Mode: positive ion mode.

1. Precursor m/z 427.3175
m/z 51.9945 intensité 10
m/z 67.0551 intensité 11 <C5H7+>
m/z 72.0813 intensité 12 <C4H10N+>
m/z 79.0550 intensité 24 <C6H7+>
m/z 81.0707 intensité 14 <C6H9+>
m/z 86.0970 intensité 11 <C5H12N+>
m/z 90.0556 intensité 80 <C3H8NO2+>
m/z 91.0551 intensité 15 <C7H7+>
m/z 93.0704 intensité 16 <C7H9+>
m/z 100.1126 intensité 18 <C6H14N+>
m/z 107.0862 intensité 73 <C8H11+>
m/z 133.1020 intensité 14 <C10H13+>
m/z 242.1394 intensité 14 <C12H20NO4+>
m/z 244.1057 intensité 15
m/z 248.1983 intensité 12
m/z 275.2010 intensité 21
m/z 346.2401 intensité 24 <C21H32NO3+ loss of C2H11NO2>
m/z 364.2499 intensité 100 <C21H34NO4+ loss of C2H9NO>
m/z 365.2470 intensité 16
m/z 405.0017 intensité 12
Call: Best ion formula, uncertain: C23H43N2O5+. (p = 0.64). Retention 17.2 min.

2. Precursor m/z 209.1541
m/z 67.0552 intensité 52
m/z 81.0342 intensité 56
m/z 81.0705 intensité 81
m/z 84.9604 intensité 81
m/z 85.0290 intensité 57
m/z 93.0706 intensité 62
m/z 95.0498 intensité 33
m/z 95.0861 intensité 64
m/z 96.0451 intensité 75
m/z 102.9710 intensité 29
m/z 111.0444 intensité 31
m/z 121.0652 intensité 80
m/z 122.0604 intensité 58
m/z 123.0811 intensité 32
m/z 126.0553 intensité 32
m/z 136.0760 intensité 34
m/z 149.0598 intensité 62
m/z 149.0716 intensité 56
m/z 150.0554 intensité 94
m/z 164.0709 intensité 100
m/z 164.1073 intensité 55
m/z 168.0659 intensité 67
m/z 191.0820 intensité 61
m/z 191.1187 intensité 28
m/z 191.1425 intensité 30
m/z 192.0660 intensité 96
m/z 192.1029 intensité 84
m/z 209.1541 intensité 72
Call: Best ion formula, uncertain: C13H21O2+. Possibly formed in the source. Some main peaks are unassigned, so the spectrum may be mixed. Retention 17.2 min.

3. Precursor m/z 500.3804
m/z 57.0344 intensité 7 <C3H5O+>
m/z 59.0501 intensité 100 <C3H7O+>
m/z 117.0916 intensité 30 <C6H13O2+>
m/z 175.1333 intensité 19 <C9H19O3+>
m/z 233.1754 intensité 16 <C12H25O4+>
m/z 387.1914 intensité 10
m/z 483.3544 intensité 21 <C24H51O9+ loss of NH3>
m/z 500.3835 intensité 6 <precursor>
Call: Likely PPG (8), CC(O)COC(C)COC(C)COC(C)COC(C)COC(C)COC(C)COC(C)CO (C24H50O9, [M+NH4]+). (p = 0.70). Retention 17.2 min.
Candidates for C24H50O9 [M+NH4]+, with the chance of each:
  PPG (8), CC(O)COC(C)COC(C)COC(C)COC(C)COC(C)COC(C)COC(C)CO (70%)
  CC(O)COC(C)COC(C)COC(C)COCC(C)OCC(C)OCC(C)OCC(C)O (6%)
  other (24%)

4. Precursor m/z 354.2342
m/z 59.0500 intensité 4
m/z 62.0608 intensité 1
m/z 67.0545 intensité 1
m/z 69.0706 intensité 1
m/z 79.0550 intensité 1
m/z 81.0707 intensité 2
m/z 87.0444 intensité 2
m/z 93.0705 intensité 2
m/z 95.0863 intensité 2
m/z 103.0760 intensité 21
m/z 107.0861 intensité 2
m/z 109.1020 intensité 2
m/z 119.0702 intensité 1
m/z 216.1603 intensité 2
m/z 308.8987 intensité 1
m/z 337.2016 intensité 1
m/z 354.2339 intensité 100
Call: By mass alone: 109.1020 C8H13+, 107.0861 C8H11+, 103.0760 C5H11O2+, 95.0863 C7H11+, 93.0705 C7H9+, 87.0444 C4H7O2+, 81.0707 C6H9+, 69.0706 C5H9+. Formula: undetermined. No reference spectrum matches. Retention 17.2 min.

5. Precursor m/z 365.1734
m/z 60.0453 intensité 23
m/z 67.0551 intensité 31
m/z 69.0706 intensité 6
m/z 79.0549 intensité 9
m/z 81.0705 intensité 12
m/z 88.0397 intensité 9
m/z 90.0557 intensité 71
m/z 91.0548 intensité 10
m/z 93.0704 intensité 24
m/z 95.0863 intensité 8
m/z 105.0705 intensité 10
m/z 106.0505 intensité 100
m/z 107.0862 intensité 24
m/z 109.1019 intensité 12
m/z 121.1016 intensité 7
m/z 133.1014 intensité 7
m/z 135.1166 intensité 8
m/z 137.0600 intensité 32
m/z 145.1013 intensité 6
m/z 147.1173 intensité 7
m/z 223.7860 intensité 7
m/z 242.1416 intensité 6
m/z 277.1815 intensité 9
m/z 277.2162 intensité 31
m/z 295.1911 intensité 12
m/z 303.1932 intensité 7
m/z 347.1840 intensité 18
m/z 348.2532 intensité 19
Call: Composition C18H30KO5+; not identified further. Another ion of the same compound would help confirm this. Retention 17.2 min.

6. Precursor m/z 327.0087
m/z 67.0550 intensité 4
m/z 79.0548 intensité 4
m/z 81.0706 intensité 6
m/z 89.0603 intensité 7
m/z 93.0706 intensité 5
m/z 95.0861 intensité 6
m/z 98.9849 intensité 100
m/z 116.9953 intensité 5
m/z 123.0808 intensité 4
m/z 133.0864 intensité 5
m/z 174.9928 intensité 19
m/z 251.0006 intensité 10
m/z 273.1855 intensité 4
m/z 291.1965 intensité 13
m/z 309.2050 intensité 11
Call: C9H19Cl3O4P+; most likely C9H18Cl3O4P as [M+H]+. No structure assigned. Retention 17.2 min.

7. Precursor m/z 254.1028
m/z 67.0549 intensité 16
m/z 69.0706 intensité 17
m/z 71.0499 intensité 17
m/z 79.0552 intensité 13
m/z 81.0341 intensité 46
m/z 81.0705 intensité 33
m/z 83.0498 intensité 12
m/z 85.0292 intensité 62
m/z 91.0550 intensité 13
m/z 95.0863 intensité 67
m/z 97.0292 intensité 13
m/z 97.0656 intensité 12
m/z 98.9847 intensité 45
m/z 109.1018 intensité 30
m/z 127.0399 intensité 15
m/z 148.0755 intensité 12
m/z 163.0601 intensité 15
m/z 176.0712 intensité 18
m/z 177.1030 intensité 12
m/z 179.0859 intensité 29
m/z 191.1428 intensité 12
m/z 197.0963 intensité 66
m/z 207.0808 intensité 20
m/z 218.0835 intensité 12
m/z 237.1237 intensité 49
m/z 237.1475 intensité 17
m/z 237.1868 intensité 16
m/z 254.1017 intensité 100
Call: By mass alone: 127.0399 C6H7O3+, 109.1018 C8H13+, 97.0656 C6H9O+, 97.0292 C5H5O2+, 95.0863 C7H11+, 91.0550 C7H7+, 85.0292 C4H5O2+, 83.0498 C5H7O+, 81.0705 C6H9+, 81.0341 C5H5O+, 71.0499 C4H7O+, 69.0706 C5H9+, 67.0549 C5H7+. Formula: undetermined. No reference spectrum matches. Retention 17.3 min.

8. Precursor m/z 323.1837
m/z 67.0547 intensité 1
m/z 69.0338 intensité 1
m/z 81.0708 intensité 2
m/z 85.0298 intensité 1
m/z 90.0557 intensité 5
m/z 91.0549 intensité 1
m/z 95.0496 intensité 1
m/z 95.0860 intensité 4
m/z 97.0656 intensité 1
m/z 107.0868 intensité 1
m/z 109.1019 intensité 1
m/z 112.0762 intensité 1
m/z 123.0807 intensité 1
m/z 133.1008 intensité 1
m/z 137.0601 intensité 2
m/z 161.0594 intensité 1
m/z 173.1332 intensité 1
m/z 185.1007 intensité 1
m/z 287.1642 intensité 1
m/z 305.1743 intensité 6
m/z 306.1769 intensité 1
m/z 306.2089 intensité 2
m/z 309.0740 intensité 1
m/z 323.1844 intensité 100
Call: Mass differences fit H2O to 305.1743, 2 H2O to 287.1642. By mass alone: 173.1332 C13H17+, 123.0807 C8H11O+, 112.0762 C6H10NO+, 109.1019 C8H13+, 97.0656 C6H9O+, 95.0860 C7H11+, 95.0496 C6H7O+, 91.0549 C7H7+, 90.0557 C3H8NO2+, 81.0708 C6H9+, 69.0338 C4H5O+, 67.0547 C5H7+. Formula: undetermined. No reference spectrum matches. Retention 17.3 min.

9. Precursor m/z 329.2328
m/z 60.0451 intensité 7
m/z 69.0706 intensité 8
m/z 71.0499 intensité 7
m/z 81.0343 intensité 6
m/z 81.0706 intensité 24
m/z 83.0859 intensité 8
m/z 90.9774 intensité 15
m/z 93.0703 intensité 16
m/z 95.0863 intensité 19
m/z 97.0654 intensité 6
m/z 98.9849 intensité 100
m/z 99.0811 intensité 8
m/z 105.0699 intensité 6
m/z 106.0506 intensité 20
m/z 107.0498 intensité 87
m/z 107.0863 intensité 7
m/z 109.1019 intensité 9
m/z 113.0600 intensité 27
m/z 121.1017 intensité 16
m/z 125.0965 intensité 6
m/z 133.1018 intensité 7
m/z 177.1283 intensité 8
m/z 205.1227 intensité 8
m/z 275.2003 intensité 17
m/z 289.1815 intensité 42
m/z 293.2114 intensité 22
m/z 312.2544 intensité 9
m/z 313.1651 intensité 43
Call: C18H33O5+; most likely C18H32O5 as [M+H]+. No structure assigned. Retention 17.3 min.

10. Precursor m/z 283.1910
m/z 67.0551 intensité 22 <C5H7+>
m/z 69.0708 intensité 22 <C5H9+>
m/z 71.0864 intensité 62 <C5H11+>
m/z 79.0550 intensité 23 <C6H7+>
m/z 81.0707 intensité 100 <C6H9+>
m/z 83.0498 intensité 19 <C5H7O+>
m/z 89.0605 intensité 80
m/z 93.0706 intensité 28 <C7H9+>
m/z 95.0863 intensité 36 <C7H11+>
m/z 97.0655 intensité 18 <C6H9O+>
m/z 99.0812 intensité 39 <C6H11O+>
m/z 105.0703 intensité 16 <C8H9+>
m/z 109.1016 intensité 17 <C8H13+>
m/z 114.9620 intensité 82
m/z 121.1016 intensité 15 <C9H13+>
m/z 133.0864 intensité 25
m/z 139.1121 intensité 57 <C9H15O+>
m/z 145.0862 intensité 15 <C7H13O3+>
m/z 149.0965 intensité 20 <C10H13O+>
m/z 151.0756 intensité 17 <C9H11O2+>
m/z 151.1120 intensité 26 <C10H15O+>
m/z 155.1073 intensité 15 <C9H15O2+>
m/z 171.0241 intensité 19
m/z 219.1749 intensité 17 <C15H23O+ loss of CH2O2 + H2O>
m/z 247.1703 intensité 41 <C16H23O2+ loss of 2 H2O>
m/z 265.1804 intensité 68 <C16H25O3+ loss of H2O>
m/z 266.1834 intensité 20
m/z 283.1935 intensité 46 <precursor>
Call: C16H27O4+; most likely C16H26O4 as [M+H]+. No structure assigned. (p = 0.84). Retention 17.3 min.

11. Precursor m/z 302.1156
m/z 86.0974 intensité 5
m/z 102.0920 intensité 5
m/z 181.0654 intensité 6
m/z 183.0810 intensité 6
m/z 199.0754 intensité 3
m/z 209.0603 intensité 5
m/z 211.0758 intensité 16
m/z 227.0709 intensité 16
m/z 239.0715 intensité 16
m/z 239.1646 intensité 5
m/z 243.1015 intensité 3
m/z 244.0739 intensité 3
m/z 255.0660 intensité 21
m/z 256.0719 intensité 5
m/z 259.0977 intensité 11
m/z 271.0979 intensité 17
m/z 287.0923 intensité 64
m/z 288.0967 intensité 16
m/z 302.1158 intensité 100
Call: Likely metal adduct ion. (p = 0.55). Retention 17.3 min.

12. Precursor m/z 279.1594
m/z 57.0706 intensité 12 <C4H9+>
m/z 81.0705 intensité 11 <C6H9+>
m/z 95.0859 intensité 11 <C7H11+>
m/z 149.0238 intensité 100 <C8H5O3+>
m/z 150.0272 intensité 12
m/z 168.0421 intensité 10
m/z 279.1573 intensité 39 <precursor>
Call: C16H23O4+; most likely C16H22O4 as [M+H]+. No structure assigned. (p = 0.97). Retention 17.3 min.
Candidates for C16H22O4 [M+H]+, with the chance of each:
  Dibutyl phthalate, CCCCOC(=O)c1ccccc1C(=O)OCCCC (30%)
  Diisobutyl phthalate, CC(C)COC(=O)c1ccccc1C(=O)OCC(C)C (8%)
  other (62%)

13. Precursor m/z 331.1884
m/z 55.0548 intensité 1 <C4H7+>
m/z 66.0813 intensité 2
m/z 79.0545 intensité 1 <C6H7+>
m/z 93.0703 intensité 3 <C7H9+>
m/z 98.9850 intensité 17
m/z 107.0495 intensité 9 <C7H7O+>
m/z 107.0561 intensité 2
m/z 120.0665 intensité 1
m/z 133.1020 intensité 2 <C10H13+>
m/z 331.1882 intensité 100 <precursor>
Call: C18H28NaO4+; most likely C18H28O4 as [M+Na]+. No structure assigned. This scan alone may not settle the call. (p = 0.77). Retention 17.3 min.

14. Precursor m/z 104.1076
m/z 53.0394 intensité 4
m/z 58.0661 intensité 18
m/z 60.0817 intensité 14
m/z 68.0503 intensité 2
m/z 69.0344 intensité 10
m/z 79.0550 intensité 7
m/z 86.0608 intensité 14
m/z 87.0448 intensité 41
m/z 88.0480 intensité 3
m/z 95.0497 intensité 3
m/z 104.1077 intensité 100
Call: Composition C5H14NO+; not identified further. Retention 17.3 min.

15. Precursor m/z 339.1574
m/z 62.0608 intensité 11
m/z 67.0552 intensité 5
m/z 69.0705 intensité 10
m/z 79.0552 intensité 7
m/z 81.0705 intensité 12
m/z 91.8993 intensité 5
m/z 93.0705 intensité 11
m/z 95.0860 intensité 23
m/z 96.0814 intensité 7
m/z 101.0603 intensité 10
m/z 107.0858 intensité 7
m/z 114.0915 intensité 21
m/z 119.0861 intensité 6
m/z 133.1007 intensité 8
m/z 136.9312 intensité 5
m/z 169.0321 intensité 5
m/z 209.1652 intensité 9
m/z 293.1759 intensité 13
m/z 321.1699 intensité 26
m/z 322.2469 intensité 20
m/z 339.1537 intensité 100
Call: By mass alone: 119.0861 C9H11+, 114.0915 C6H12NO+, 107.0858 C8H11+, 101.0603 C5H9O2+, 96.0814 C6H10N+, 95.0860 C7H11+, 93.0705 C7H9+, 81.0705 C6H9+, 69.0705 C5H9+, 62.0608 C2H8NO+. Formula: undetermined. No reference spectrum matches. Retention 17.3 min.

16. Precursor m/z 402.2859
m/z 60.0454 intensité 49 <C2H6NO+>
m/z 67.0550 intensité 16 <C5H7+>
m/z 69.0707 intensité 4 <C5H9+>
m/z 71.0862 intensité 5 <C5H11+>
m/z 74.0610 intensité 4 <C3H8NO+>
m/z 79.0551 intensité 5 <C6H7+>
m/z 81.0708 intensité 24 <C6H9+>
m/z 85.1017 intensité 4 <C6H13+>
m/z 88.0402 intensité 20 <C3H6NO2+>
m/z 90.0556 intensité 12 <C3H8NO2+>
m/z 93.0705 intensité 11 <C7H9+>
m/z 95.0862 intensité 29 <C7H11+>
m/z 106.0505 intensité 100 <C3H8NO3+>
m/z 107.0540 intensité 4
m/z 107.0862 intensité 5 <C8H11+>
m/z 109.1018 intensité 4 <C8H13+>
m/z 120.0657 intensité 5 <C4H10NO3+>
m/z 121.1014 intensité 5 <C9H13+>
m/z 137.1335 intensité 4 <C10H17+>
m/z 366.2643 intensité 46
m/z 367.2683 intensité 11
m/z 384.2755 intensité 33 <C21H38NO5+ loss of H2O>
m/z 385.2785 intensité 5
m/z 402.2856 intensité 12 <precursor>
Call: C21H40NO6+; most likely C21H39NO6 as [M+H]+. No structure assigned. (p = 0.72). Retention 17.3 min.

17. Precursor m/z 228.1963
m/z 55.0552 intensité 8 <C4H7+>
m/z 67.0551 intensité 16 <C5H7+>
m/z 69.0709 intensité 9 <C5H9+>
m/z 81.0343 intensité 4 <C5H5O+>
m/z 81.0707 intensité 22 <C6H9+>
m/z 83.0863 intensité 18 <C6H11+>
m/z 88.0765 intensité 8 <C4H10NO+>
m/z 93.0705 intensité 5 <C7H9+>
m/z 95.0863 intensité 41 <C7H11+>
m/z 96.0451 intensité 5 <C5H6NO+>
m/z 96.0896 intensité 4
m/z 97.1018 intensité 10 <C7H13+>
m/z 100.1126 intensité 5 <C6H14N+>
m/z 105.0706 intensité 10 <C8H9+>
m/z 109.1018 intensité 25 <C8H13+>
m/z 111.0810 intensité 4 <C7H11O+>
m/z 119.0864 intensité 5 <C9H11+>
m/z 123.1175 intensité 4 <C9H15+>
m/z 133.1019 intensité 5 <C10H13+ loss of C3H13NO2>
m/z 139.0875 intensité 5
m/z 151.0874 intensité 9
m/z 175.1485 intensité 17 <C13H19+ loss of 2 H2O + NH3>
m/z 193.0980 intensité 8
m/z 193.1590 intensité 9 <C13H21O+ loss of H2O + NH3>
m/z 197.0426 intensité 8
m/z 211.1096 intensité 6
m/z 212.0661 intensité 100
Call: Composition C13H26NO2+; not identified further. (p = 0.99). Retention 17.3 min.

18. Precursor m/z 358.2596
m/z 58.9834 intensité 5
m/z 60.0452 intensité 17 <C2H6NO+>
m/z 67.0552 intensité 10 <C5H7+>
m/z 69.0706 intensité 15 <C5H9+>
m/z 79.0549 intensité 9 <C6H7+>
m/z 81.0706 intensité 16 <C6H9+>
m/z 87.0516 intensité 7
m/z 90.0557 intensité 8 <C3H8NO2+>
m/z 95.0861 intensité 26 <C7H11+>
m/z 100.0760 intensité 7 <C5H10NO+>
m/z 102.0554 intensité 7 <C4H8NO2+>
m/z 105.0129 intensité 7
m/z 105.0704 intensité 12 <C8H9+>
m/z 106.0505 intensité 27 <C3H8NO3+>
m/z 107.0861 intensité 9 <C8H11+>
m/z 109.1021 intensité 12 <C8H13+>
m/z 111.0446 intensité 9 <C6H7O2+>
m/z 121.1019 intensité 9 <C9H13+>
m/z 123.1175 intensité 8 <C9H15+>
m/z 131.0859 intensité 10 <C10H11+>
m/z 131.9899 intensité 8
m/z 137.0599 intensité 32 <C8H9O2+>
m/z 277.1822 intensité 14 <C17H25O3+ loss of C2H11NO2>
m/z 280.2636 intensité 9
m/z 295.1911 intensité 100 <C17H27O4+ loss of C2H9NO>
m/z 313.2020 intensité 40 <C17H29O5+ loss of C2H7N>
m/z 340.2502 intensité 27 <C19H34NO4+ loss of H2O>
m/z 340.2856 intensité 17
Call: C19H36NO5+; most likely C19H35NO5 as [M+H]+. No structure assigned. (p = 0.86). Retention 17.3 min.

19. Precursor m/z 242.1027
m/z 57.0707 intensité 7 <C4H9+>
m/z 67.0550 intensité 7 <C5H7+>
m/z 69.0342 intensité 7 <C4H5O+>
m/z 70.0660 intensité 55 <C4H8N+>
m/z 81.0343 intensité 59 <C5H5O+>
m/z 81.0704 intensité 17 <C6H9+>
m/z 91.0550 intensité 100 <C7H7+>
m/z 102.0922 intensité 27 <C5H12NO+>
m/z 109.1018 intensité 17 <C8H13+>
m/z 110.0607 intensité 15 <C6H8NO+>
m/z 116.0711 intensité 86 <C5H10NO2+>
m/z 123.1173 intensité 17 <C9H15+>
m/z 134.0832 intensité 6
m/z 135.0555 intensité 7
m/z 135.0917 intensité 17
m/z 142.1594 intensité 14
m/z 147.0921 intensité 17
m/z 161.1079 intensité 19
m/z 165.1031 intensité 7
m/z 189.1031 intensité 35
m/z 197.0961 intensité 23
m/z 207.1134 intensité 45
m/z 211.0760 intensité 17
m/z 224.0917 intensité 23
m/z 225.0906 intensité 18
m/z 225.1238 intensité 52
m/z 225.1598 intensité 7
m/z 242.1035 intensité 47 <precursor>
Call: Best ion formula, uncertain: C11H16NO5+. (p = 0.65). Retention 17.4 min.

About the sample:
Organism: Cyrtopodium glutiniferum
Instrument: Q Exactive Plus
Study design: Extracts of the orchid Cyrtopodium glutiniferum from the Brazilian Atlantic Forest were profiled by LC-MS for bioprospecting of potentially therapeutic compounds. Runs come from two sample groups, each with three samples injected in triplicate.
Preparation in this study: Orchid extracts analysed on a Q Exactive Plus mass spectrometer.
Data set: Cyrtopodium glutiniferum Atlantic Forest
